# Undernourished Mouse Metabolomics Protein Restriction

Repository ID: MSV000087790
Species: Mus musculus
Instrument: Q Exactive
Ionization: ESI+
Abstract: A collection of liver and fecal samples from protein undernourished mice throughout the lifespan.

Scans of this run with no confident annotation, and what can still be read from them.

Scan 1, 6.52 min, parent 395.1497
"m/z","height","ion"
"378.2681","0.058",""
"377.2633","0.128",""
"301.1075","0.449","C17H17O5+ loss of C6H6O"
"289.1066","0.157","C16H17O5+"
"272.1279","0.136",""
"271.1201","0.232",""
"226.1225","0.101",""
"212.1073","0.053",""
"207.0665","0.042",""
"195.0655","0.418","C10H11O4+"
"183.0662","0.109","C9H11O4+"
"179.0337","0.048","C9H7O4+"
"177.0548","0.219","C10H9O3+"
"153.0549","0.197","C8H9O3+"
"149.0599","0.062","C9H9O2+"
"124.0754","0.042",""
"107.0493","1.000","C7H7O+"
"91.0545","0.048","C7H7+"
"79.0543","0.055","C6H7+"
Call: Tentatively COc1cc(O)c(Cc2ccccc2O)c(O)c1C(=O)CCc1ccc(O)cc1 (C23H22O6, [M+H]+). Estimated probability 0.59.
Possible structures for C23H22O6 [M+H]+ (probability): COc1cc(O)c(Cc2ccccc2O)c(O)c1C(=O)CCc1ccc(O)cc1 (0.59); other (0.41)

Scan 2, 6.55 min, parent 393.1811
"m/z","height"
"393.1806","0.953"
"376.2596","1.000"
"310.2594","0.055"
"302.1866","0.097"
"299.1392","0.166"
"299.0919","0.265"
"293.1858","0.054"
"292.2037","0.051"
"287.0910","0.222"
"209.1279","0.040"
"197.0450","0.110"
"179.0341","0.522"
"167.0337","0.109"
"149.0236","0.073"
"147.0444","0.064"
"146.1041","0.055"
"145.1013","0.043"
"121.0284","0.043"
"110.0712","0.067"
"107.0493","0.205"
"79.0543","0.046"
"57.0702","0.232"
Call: Tentative composition C23H25N2O4+. A better scan would help confirm this.

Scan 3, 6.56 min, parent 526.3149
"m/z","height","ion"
"421.2689","0.153",""
"367.3360","0.141",""
"341.3046","0.633","C21H41O3+"
"337.2739","0.100","C21H37O3+"
"159.1173","0.068","C12H15+"
"155.0102","0.199","C3H8O5P+"
"151.0753","0.072","C9H11O2+"
"149.0964","0.202","C10H13O+"
"147.1168","0.080","C11H15+"
"142.0267","1.000","C2H9NO4P+"
"135.1167","0.072","C10H15+"
"121.1012","0.085","C9H13+"
"109.1013","0.129","C8H13+"
"107.0858","0.109","C8H11+"
"106.0502","0.174","C3H8NO3+"
"98.9844","0.189","H4O4P+"
"97.1014","0.070","C7H13+"
"95.0856","0.238","C7H11+"
"93.0702","0.093","C7H9+"
"88.0394","0.413","C3H6NO2+"
"85.1012","0.094","C6H13+"
"83.0856","0.093","C6H11+"
"81.0700","0.233","C6H9+"
"71.0855","0.170","C5H11+"
"69.0700","0.216","C5H9+"
"67.0544","0.114","C5H7+"
"57.0702","0.207","C4H9+"
"55.0546","0.105","C4H7+"
Call: A weak lead: LPS 18:0, C24H48NO9P, [M+H]+. Estimated probability 0.54.

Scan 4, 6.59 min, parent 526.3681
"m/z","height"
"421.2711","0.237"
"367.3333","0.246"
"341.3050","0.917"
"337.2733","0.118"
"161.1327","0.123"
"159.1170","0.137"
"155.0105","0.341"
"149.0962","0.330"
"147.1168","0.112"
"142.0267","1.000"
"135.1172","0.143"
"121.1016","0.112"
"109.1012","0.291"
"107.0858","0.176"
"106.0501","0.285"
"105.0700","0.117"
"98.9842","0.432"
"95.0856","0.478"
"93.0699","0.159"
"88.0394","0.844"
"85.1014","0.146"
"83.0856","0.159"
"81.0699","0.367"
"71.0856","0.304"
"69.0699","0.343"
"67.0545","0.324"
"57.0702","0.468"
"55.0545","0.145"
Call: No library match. No formula scored well. Fragments with one fitting formula: 161.1327 C12H17+, 159.1170 C12H15+, 149.0962 C10H13O+, 147.1168 C11H15+, 135.1172 C10H15+, 121.1016 C9H13+, 109.1012 C8H13+, 107.0858 C8H11+, 106.0501 C3H8NO3+, 105.0700 C8H9+, 95.0856 C7H11+, 93.0699 C7H9+, 88.0394 C3H6NO2+, 85.1014 C6H13+, 83.0856 C6H11+, 81.0699 C6H9+, 71.0856 C5H11+, 69.0699 C5H9+, 67.0545 C5H7+, 57.0702 C4H9+, 55.0545 C4H7+.

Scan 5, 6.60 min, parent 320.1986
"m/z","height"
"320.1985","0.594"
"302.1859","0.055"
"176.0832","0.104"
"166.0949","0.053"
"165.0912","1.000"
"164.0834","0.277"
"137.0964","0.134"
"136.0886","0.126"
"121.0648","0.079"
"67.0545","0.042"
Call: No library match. Candidate ion formulas, none certain: C15H31NO4P+, score 0.62; C17H26N3O3+, score 0.36. The first would be C15H30NO4P as [M+H]+. If C15H31NO4P+: fragment formulas: 137.0964 C9H13O+, 121.0648 C8H9O+, 67.0545 C5H7+.

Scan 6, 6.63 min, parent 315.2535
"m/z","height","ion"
"298.2012","0.128",""
"279.2320","0.722","C18H31O2+ loss of 2 H2O"
"259.1902","0.198","C14H27O4+ loss of C4H8"
"203.1284","0.448","C10H19O4+"
"147.1170","0.119","C11H15+"
"139.1115","0.387","C9H15O+"
"133.0613","0.178",""
"131.0858","0.132","C10H11+"
"121.1011","0.551","C9H13+"
"113.0962","0.159","C7H13O+"
"109.1013","0.226","C8H13+"
"107.0857","0.206","C8H11+"
"99.0807","0.142","C6H11O+"
"97.1013","0.133","C7H13+"
"95.0856","0.730","C7H11+"
"93.0701","0.386","C7H9+"
"91.0543","0.156","C7H7+"
"88.0392","0.132",""
"87.0555","0.125",""
"85.1012","0.234","C6H13+"
"83.0855","0.152","C6H11+"
"81.0699","1.000","C6H9+"
"79.0543","0.256","C6H7+"
"71.0856","0.285","C5H11+"
"69.0700","0.352","C5H9+"
"67.0544","0.779","C5H7+"
"57.0701","0.209","C4H9+"
"55.0545","0.232","C4H7+"
Call: A weak lead: FA 18:1;O2, C18H34O4, [M+H]+. Estimated probability 0.54.

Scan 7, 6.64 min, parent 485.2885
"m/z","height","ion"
"449.2629","0.065",""
"391.1174","0.270",""
"379.1175","0.133",""
"313.2738","1.000","C19H37O3+"
"297.0766","0.111",""
"285.0756","0.065",""
"271.0596","0.051",""
"195.0290","0.178","C9H7O5+"
"183.0287","0.050","C8H7O5+"
"177.0184","0.202","C9H5O4+"
"165.0185","0.162","C8H5O4+"
"155.0106","0.109","C3H8O5P+"
"121.0650","0.054","C8H9O+"
"109.1014","0.051","C8H13+"
"109.0285","0.080","C6H5O2+"
"107.0492","0.164","C7H7O+"
"98.9843","0.193","H4O4P+"
"95.0857","0.120","C7H11+"
"85.1012","0.096","C6H13+"
"83.0856","0.044","C6H11+"
"81.0700","0.074","C6H9+"
"71.0857","0.178","C5H11+"
"67.0543","0.043","C5H7+"
"57.0702","0.272","C4H9+"
"57.0338","0.052","C3H5O+"
"55.0546","0.041","C4H7+"
Call: A weak lead: LPG 16:0, C22H45O9P, [M+H]+. Estimated probability 0.63.

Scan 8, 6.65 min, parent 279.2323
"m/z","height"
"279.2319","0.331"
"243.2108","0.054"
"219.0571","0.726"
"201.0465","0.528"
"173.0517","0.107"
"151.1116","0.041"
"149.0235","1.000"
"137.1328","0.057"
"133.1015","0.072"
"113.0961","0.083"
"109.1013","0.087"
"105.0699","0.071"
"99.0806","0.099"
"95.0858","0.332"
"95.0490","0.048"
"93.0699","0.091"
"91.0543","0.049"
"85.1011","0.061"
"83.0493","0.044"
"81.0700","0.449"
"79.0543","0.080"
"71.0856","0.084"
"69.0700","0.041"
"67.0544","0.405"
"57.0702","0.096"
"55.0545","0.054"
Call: Composition C18H31O2+; not identified further.

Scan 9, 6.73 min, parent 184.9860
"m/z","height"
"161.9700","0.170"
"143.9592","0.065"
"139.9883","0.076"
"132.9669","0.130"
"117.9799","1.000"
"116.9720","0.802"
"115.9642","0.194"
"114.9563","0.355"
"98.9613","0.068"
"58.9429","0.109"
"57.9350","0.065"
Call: Reads as inorganic or metal-containing ion. Estimated probability 0.80.

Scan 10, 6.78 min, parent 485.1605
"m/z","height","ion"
"391.1180","0.305","C23H19O6+ loss of C6H6O"
"379.1177","0.163","C22H19O6+"
"313.2738","1.000",""
"297.0756","0.129","C17H13O5+"
"285.0741","0.082",""
"271.0601","0.071","C15H11O5+"
"195.0291","0.318","C9H7O5+"
"191.1067","0.062","C12H15O2+"
"183.0287","0.060","C8H7O5+"
"177.0183","0.273","C9H5O4+"
"165.0184","0.246","C8H5O4+"
"155.0106","0.115",""
"152.0788","0.080",""
"151.0755","0.342","C9H11O2+"
"126.0220","0.154",""
"109.1013","0.061","C8H13+"
"109.0285","0.110","C6H5O2+"
"107.0493","0.195","C7H7O+"
"98.9843","0.162",""
"95.0857","0.168","C7H11+"
"85.1013","0.083","C6H13+"
"83.0856","0.061","C6H11+"
"81.0700","0.122","C6H9+"
"71.0856","0.175","C5H11+"
"69.0700","0.064","C5H9+"
"67.0544","0.070","C5H7+"
"57.0702","0.285","C4H9+"
"57.0338","0.068","C3H5O+"
Call: Ion C29H25O7+, likely [M+H]+ of C29H24O7; structure open. Estimated probability 0.95.

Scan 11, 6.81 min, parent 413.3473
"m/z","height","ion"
"413.3481","0.560","C22H45N4O3+ (precursor)"
"189.1276","0.081","C13H17O+"
"175.1104","0.111","C10H13N3+•"
"161.0959","0.042","C11H13O+"
"158.0929","0.089","C6H12N3O2+"
"135.0806","1.000","C9H11O+"
"116.0706","0.093","C5H10NO2+"
"112.0869","0.080","C5H10N3+"
"107.0856","0.040","C8H11+"
"95.0855","0.062","C7H11+"
"81.0699","0.059","C6H9+"
"70.0653","0.222","C4H8N+"
"60.0558","0.043",""
"57.0702","0.048","C4H9+"
Call: [M+H]+ of C22H44N4O3; a weak lead is C16:0 N-Acyl Arginine, CCCCCCCCCCCCCCCC(=O)NC(CCCN=C(N)N)C(=O)O or something close to it. Estimated probability 0.67.
Possible structures for C22H44N4O3 [M+H]+ (probability): C16:0 N-Acyl Arginine, CCCCCCCCCCCCCCCC(=O)NC(CCCN=C(N)N)C(=O)O (0.22); other (0.78)

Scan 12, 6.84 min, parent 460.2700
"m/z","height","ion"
"415.2111","0.067","C24H31O6+ loss of C2H7N"
"149.0962","0.059","C10H13O+"
"135.0806","0.207","C9H11O+"
"119.0857","1.000","C9H11+"
"107.0856","0.149","C8H11+"
"69.0336","0.052","C4H5O+"
Call: Tentative composition C26H38NO6+. A better scan would help confirm this. Estimated probability 0.70.

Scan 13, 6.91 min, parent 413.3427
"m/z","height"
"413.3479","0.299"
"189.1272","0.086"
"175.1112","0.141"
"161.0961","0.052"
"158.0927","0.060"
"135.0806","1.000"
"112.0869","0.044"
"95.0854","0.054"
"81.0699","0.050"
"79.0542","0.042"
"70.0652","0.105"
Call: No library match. No formula scored well. Fragments with one fitting formula: 158.0927 C6H12N3O2+, 135.0806 C9H11O+, 95.0854 C7H11+, 70.0652 C4H8N+.

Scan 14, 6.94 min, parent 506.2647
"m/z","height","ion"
"506.2664","0.188","C22H46KNO7P+ (precursor)"
"447.1904","0.285","C19H37KO7P+ loss of C3H9N"
"373.2738","0.085",""
"355.2627","0.082",""
"184.0735","0.066",""
"165.0912","0.050","C10H13O2+"
"107.0855","0.049","C8H11+"
"104.1071","1.000","C5H14NO+"
"95.0857","0.065","C7H11+"
"86.0965","0.253","C5H12N+"
"81.0699","0.068","C6H9+"
"67.0542","0.046","C5H7+"
Call: A weak lead: LPC 14:0, C22H46NO7P, [M+K]+. Estimated probability 0.62.

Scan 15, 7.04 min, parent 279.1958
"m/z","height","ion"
"261.1857","0.091","C17H25O2+ loss of H2O"
"219.0571","0.847",""
"201.0465","0.520",""
"177.1273","0.199","C12H17O+"
"173.0511","0.071",""
"163.1118","0.394","C11H15O+"
"151.1120","0.293","C10H15O+"
"149.0235","1.000",""
"147.0804","0.110","C10H11O+"
"145.1011","0.102","C11H13+"
"135.1169","0.079","C10H15+"
"121.1014","0.064","C9H13+"
"121.0647","0.095","C8H9O+"
"119.0857","0.074","C9H11+"
"117.0701","0.095","C9H9+"
"109.1012","0.072","C8H13+"
"107.0854","0.096","C8H11+"
"105.0701","0.089","C8H9+"
"99.0806","0.428","C6H11O+"
"95.0856","0.374","C7H11+"
"95.0491","0.063","C6H7O+"
"93.0700","0.136","C7H9+"
"91.0542","0.153","C7H7+"
"81.0700","0.431","C6H9+"
"79.0543","0.213","C6H7+"
"71.0857","0.502","C5H11+"
"67.0544","0.352","C5H7+"
"57.0702","0.091","C4H9+"
Call: Composition C17H27O3+; not identified further. Estimated probability 0.99.

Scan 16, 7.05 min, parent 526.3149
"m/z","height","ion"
"427.3584","0.113",""
"421.2710","0.093","C21H42O6P+"
"409.3449","0.043",""
"341.3052","0.422","C21H41O3+"
"155.0106","0.119","C3H8O5P+"
"149.0963","1.000","C10H13O+"
"121.1014","0.042","C9H13+"
"109.1014","0.060","C8H13+"
"106.0499","0.127","C3H8NO3+"
"98.9842","0.126","H4O4P+"
"97.1013","0.048","C7H13+"
"95.0857","0.103","C7H11+"
"88.0394","0.311","C3H6NO2+"
"86.0965","0.054","C5H12N+"
"85.1014","0.054","C6H13+"
"83.0856","0.047","C6H11+"
"81.0700","0.114","C6H9+"
"71.0857","0.125","C5H11+"
"69.0701","0.059","C5H9+"
"67.0544","0.058","C5H7+"
"60.0446","0.045","C2H6NO+"
"57.0702","0.179","C4H9+"
Call: A weak lead: LPS 18:0, C24H48NO9P, [M+H]+. Estimated probability 0.65.

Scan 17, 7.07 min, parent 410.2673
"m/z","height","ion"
"410.2661","0.584","C19H41NO6P+ (precursor)"
"392.2554","0.342","C19H39NO5P+ loss of H2O"
"357.2784","0.105",""
"336.2303","0.041","C16H35NO4P+ loss of C3H6O2"
"256.2636","0.502","C16H34NO+"
"238.2531","1.000","C16H32N+"
"155.0105","0.077","C3H8O5P+"
"150.1002","0.100",""
"149.0963","0.301","C10H13O+"
"135.1167","0.043","C10H15+"
"121.1013","0.040","C9H13+"
"109.1012","0.058","C8H13+"
"98.9843","0.085","H4O4P+"
"95.0857","0.094","C7H11+"
"93.0699","0.042","C7H9+"
"84.0809","0.275","C5H10N+"
"83.0855","0.076","C6H11+"
"81.0699","0.100","C6H9+"
"79.0543","0.042","C6H7+"
"70.0652","0.045","C4H8N+"
"69.0700","0.122","C5H9+"
"67.0544","0.077","C5H7+"
"58.0653","0.054","C3H8N+"
"57.0702","0.060","C4H9+"
"55.0545","0.124","C4H7+"
Call: Probably LPE O-14:1, C19H40NO6P, as [M+H]+. Estimated probability 0.89.

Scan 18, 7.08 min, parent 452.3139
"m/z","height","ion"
"452.3139","0.849","C22H47NO6P+ (precursor)"
"311.2582","0.460","C19H35O3+"
"280.2641","0.050","C18H34NO+"
"240.0999","0.074","C8H19NO5P+"
"184.0736","0.362","C5H15NO4P+"
"181.0260","0.123","C5H10O5P+"
"125.0000","0.573","C2H6O4P+"
"104.1071","1.000","C5H14NO+"
"98.9841","0.093","H4O4P+"
"95.0857","0.074","C7H11+"
"86.0965","0.809","C5H12N+"
"83.0855","0.071","C6H11+"
"81.0701","0.079","C6H9+"
"71.0731","0.135",""
"69.0701","0.107","C5H9+"
"67.0544","0.051","C5H7+"
"62.0603","0.130","C2H8NO+"
"60.0811","0.172","C3H10N+"
"57.0338","0.055","C3H5O+"
"55.0545","0.092","C4H7+"
Call: Ion C22H47NO6P+, likely [M+H]+ of C22H46NO6P; structure open. Likely class: Glycerophospholipids. Estimated probability 0.97.

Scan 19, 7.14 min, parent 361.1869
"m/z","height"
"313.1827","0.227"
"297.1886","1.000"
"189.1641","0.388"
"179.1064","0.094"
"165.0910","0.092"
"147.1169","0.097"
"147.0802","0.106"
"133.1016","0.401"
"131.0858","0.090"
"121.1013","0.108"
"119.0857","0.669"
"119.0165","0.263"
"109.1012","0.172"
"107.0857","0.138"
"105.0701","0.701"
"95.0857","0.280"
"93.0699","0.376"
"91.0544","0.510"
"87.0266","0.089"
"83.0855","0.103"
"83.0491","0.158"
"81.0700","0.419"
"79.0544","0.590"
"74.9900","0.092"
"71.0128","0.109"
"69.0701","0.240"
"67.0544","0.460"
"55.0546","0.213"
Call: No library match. Candidate ion formulas, none certain: C18H33O3S2+, score 0.41. Precursor loses CH4S to 313.1827. Fragments with one fitting formula: 147.1169 C11H15+, 133.1016 C10H13+, 131.0858 C10H11+, 121.1013 C9H13+, 119.0857 C9H11+, 109.1012 C8H13+, 107.0857 C8H11+, 105.0701 C8H9+, 95.0857 C7H11+, 93.0699 C7H9+, 91.0544 C7H7+, 83.0855 C6H11+, 83.0491 C5H7O+, 81.0700 C6H9+, 79.0544 C6H7+, 71.0128 C3H3O2+, 69.0701 C5H9+, 67.0544 C5H7+, 55.0546 C4H7+. Often a marker: 91.0544 (benzyl or tropylium); isomers are possible.
